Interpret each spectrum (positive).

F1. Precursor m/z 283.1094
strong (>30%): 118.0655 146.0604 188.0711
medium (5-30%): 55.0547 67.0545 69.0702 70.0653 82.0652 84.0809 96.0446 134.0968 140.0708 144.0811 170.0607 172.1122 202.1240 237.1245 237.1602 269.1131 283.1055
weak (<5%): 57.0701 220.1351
Tentative composition C16H15N2O3+. A better scan would help confirm this. Eluted at 3.7 min.
Chance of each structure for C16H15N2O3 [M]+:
  O=C(O)C(Cc1c[nH]c2ccccc12)[n+]1cccc(O)c1 (in silico) (0.18)
  other (0.82)
Peaks:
  55.0547 C4H7+
  57.0701 C4H9+
  67.0545 C5H7+
  69.0702 C5H9+
  70.0653 C4H8N+
  82.0652 C5H8N+
  96.0446 C5H6NO+
  118.0655 C8H8N+
  140.0708 C7H10NO2+
  144.0811 C10H10N+
  146.0604 C9H8NO+
  170.0607 C11H8NO+
  188.0711 C11H10NO2+
  283.1055 C16H15N2O3+ (precursor)

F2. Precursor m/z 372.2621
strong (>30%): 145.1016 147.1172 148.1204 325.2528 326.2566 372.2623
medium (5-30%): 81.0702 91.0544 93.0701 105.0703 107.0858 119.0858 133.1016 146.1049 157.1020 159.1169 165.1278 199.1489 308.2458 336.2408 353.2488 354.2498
The ion is C24H35O3+. Likely class: Steroids and steroid derivatives. The selected precursor is its M+1 isotope peak. Eluted at 6.4 min.

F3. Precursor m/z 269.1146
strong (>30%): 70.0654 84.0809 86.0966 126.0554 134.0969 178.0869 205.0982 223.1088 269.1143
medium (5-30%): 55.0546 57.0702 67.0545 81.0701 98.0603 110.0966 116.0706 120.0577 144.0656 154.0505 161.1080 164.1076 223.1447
Tentative composition C12H17N2O5+. Eluted at 3.3 min.
Peaks:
  55.0546 C4H7+
  57.0702 C4H9+
  67.0545 C5H7+
  70.0654 C4H8N+
  81.0701 C6H9+
  84.0809 C5H10N+
  86.0966 C5H12N+
  98.0603 C5H8NO+
  110.0966 C7H12N+
  116.0706 C5H10NO2+
  120.0577 C8H8O+•
  126.0554 C6H8NO2+
  134.0969 C9H12N+
  144.0656 C6H10NO3+
  154.0505 C7H8NO3+
  161.1080 C10H13N2+
  164.1076 C10H14NO+
  178.0869 C10H12NO2+
  205.0982 C11H13N2O2+
  223.1088 C11H15N2O3+
  269.1143 C12H17N2O5+ (precursor)

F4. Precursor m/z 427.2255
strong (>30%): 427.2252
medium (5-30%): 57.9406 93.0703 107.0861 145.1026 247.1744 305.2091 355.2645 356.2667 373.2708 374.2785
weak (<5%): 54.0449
The ion is C24H36KO4+. This ion alone may not settle the call. Eluted at 6.4 min.

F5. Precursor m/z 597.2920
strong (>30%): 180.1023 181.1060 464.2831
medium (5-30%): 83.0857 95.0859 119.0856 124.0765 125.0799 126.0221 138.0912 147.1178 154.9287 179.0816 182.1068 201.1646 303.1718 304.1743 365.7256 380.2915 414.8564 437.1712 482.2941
Likely Taurochenodeoxycholic acid 3-sulfate, CC(CCC(=O)NCCS(=O)(=O)O)C1CCC2C3C(O)CC4CC(OS(=O)(=O)O)CCC4(C)C3CCC12C or a close isomer (C26H45NO9S2, [M+NH4]+). Eluted at 6.8 min.
Chance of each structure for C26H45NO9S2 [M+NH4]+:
  Taurochenodeoxycholic acid 3-sulfate, CC(CCC(=O)NCCS(=O)(=O)O)C1CCC2C3C(O)CC4CC(OS(=O)(=O)O)CCC4(C)C3CCC12C (0.42)
  Taurochenodeoxycholic acid 7-sulfate, CC(CCC(=O)NCCS(=O)(=O)O)C1CCC2C3C(OS(=O)(=O)O)CC4CC(O)CCC4(C)C3CCC12C (0.08)
  taurodeoxycholic acid 3-sulfate, CC(CCC(=O)NCCS(=O)(=O)O)C1CCC2C3CCC4CC(OS(=O)(=O)O)CCC4(C)C3CC(O)C12C (0.07)
  other (0.43)
Peaks:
  83.0857 C6H11+
  95.0859 C7H11+
  119.0856 C9H11+
  124.0765 C7H10NO+
  126.0221 C2H8NO3S+
  138.0912 C8H12NO+
  147.1178 C11H15+
  179.0816 C9H11N2O2+
  180.1023 C10H14NO2+
  201.1646 C15H21+
  303.1718 C17H23N2O3+
  304.1743 C18H26NOS+

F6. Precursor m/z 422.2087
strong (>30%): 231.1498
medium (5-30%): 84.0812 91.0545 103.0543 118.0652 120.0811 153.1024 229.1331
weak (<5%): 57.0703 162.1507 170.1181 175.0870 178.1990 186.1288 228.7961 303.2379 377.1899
Tentative composition C24H28N3O4+. Eluted at 6.3 min.
Peaks:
  84.0812 C5H10N+
  91.0545 C7H7+
  103.0543 C8H7+
  118.0652 C8H8N+
  120.0811 C8H10N+
  153.1024 C8H13N2O+
  170.1181 C9H16NO2+
  175.0870 C10H11N2O+
  186.1288 C13H16N+
  229.1331 C14H17N2O+
  231.1498 C14H19N2O+

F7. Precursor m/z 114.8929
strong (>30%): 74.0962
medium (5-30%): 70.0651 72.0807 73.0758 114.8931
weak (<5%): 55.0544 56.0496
Formula: undetermined. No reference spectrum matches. Eluted at 8.9 min.

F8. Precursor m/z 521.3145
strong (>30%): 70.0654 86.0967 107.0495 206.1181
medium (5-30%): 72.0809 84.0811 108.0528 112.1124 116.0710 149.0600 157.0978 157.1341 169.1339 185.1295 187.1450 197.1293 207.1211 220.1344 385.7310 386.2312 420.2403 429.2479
Small ions: 157.1341 C8H17N2O+, 116.0710 C5H10NO2+, 112.1124 C7H14N+, 86.0967 C5H12N+, 84.0811 C5H10N+, 72.0809 C4H10N+, 70.0654 C4H8N+. Formula: undetermined. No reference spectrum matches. Eluted at 4.0 min.

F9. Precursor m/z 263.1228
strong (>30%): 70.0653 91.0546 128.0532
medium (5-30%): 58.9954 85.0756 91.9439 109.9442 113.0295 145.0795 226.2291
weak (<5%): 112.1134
C14H19N2OS+; most likely C14H18N2OS as [M+H]+. No structure assigned. Likely class: Benzene and substituted derivatives. Eluted at 4.4 min.
Chance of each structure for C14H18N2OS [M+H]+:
  2-phenyl-N-(piperidine-1-carbothioyl)acetamide, O=C(Cc1ccccc1)NC(=S)N1CCCCC1 (0.06)
  CC(C)C1=NC(NC(=O)Cc2ccccc2)CS1 (in silico) (0.04)
  other (0.90)
Peaks:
  58.9954 C2H3S+
  70.0653 C4H8N+
  85.0756 C4H9N2+
  91.0546 C7H7+
  128.0532 C6H10NS+
  145.0795 C6H13N2S+

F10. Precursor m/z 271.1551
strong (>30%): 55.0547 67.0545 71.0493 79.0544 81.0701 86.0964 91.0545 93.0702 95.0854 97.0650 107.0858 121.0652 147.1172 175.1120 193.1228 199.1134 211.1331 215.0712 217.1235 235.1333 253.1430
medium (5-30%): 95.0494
Precursor loses 2 H2O to 235.1333, 3 H2O to 217.1235, C2H4O2 to 211.1331. Small ions: 147.1172 C11H15+, 107.0858 C8H11+, 95.0854 C7H11+, 93.0702 C7H9+, 91.0545 C7H7+, 86.0964 C5H12N+, 81.0701 C6H9+, 79.0544 C6H7+, 67.0545 C5H7+, 55.0547 C4H7+. Formula: undetermined. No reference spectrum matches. Eluted at 4.4 min.

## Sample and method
Source: Mus musculus
Mass spectrometer: Q Exactive
This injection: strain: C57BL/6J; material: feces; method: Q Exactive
Title: Hyperglycemic Gut Antibiotic Resilience
